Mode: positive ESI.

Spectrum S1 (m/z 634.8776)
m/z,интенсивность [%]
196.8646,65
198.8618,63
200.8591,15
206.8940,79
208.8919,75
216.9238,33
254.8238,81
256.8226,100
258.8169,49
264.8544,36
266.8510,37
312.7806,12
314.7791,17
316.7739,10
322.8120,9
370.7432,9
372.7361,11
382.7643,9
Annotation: Likely inorganic or metal-containing ion. Elutes at 0.2 min.

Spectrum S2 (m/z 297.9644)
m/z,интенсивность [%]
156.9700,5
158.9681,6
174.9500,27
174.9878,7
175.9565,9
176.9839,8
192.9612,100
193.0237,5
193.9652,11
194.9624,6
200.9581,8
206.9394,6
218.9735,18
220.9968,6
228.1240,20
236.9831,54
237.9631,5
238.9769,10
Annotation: Likely inorganic or metal-containing ion. Elutes at 0.3 min.

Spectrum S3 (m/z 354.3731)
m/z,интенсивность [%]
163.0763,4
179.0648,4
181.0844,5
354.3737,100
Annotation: Ion formula probably C23H48NO+. This scan alone may not settle the call. Elutes at 6.8 min.

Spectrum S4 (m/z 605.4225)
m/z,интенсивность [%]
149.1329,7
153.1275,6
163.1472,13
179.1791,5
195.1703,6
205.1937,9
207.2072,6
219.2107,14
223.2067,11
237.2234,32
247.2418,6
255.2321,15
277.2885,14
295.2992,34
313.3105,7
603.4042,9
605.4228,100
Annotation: Low-mass fragments fit 163.1472 C12H19+, 153.1275 C10H17O+, 149.1329 C11H17+. No formula scored well. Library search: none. Elutes at 8.3 min.

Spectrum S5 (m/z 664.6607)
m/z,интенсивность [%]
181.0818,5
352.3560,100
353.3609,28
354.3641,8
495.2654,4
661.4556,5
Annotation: A weak lead: Cer 43:1;O2, C43H85NO3, [M+H]+. Elutes at 8.6 min.
Peak formulas, by exact mass: m/z 352.3560 C23H46NO+

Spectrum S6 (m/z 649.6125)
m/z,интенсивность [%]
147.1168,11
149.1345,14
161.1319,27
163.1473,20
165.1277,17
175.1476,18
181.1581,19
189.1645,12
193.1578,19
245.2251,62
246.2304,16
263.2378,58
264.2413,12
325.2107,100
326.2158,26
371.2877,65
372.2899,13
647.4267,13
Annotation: Ion formula probably C42H81O4+. Elutes at 9.8 min.

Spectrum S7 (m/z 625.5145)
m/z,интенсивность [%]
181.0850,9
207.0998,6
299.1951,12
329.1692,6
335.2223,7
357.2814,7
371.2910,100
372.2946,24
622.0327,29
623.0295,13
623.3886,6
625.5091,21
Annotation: Tentative formulas, best first: C36H69N2O6+ 0.14. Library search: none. Elutes at 10.3 min.

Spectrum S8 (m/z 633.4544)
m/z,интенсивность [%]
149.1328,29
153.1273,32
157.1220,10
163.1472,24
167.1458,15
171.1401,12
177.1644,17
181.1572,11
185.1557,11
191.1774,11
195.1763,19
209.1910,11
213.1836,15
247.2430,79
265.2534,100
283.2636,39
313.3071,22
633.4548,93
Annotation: Low-mass fragments fit 163.1472 C12H19+, 157.1220 C9H17O2+, 153.1273 C10H17O+, 149.1328 C11H17+. No formula scored well. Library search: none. Elutes at 10.5 min.

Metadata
Instrument: maXis
Run type: standard
Material: synthetic acyl ester mixture with fatty acid C21:0
Method: LC-MS/MS, maXis Q-ToF, positive mode
Dataset: Synthetic mixtures of acyl esters
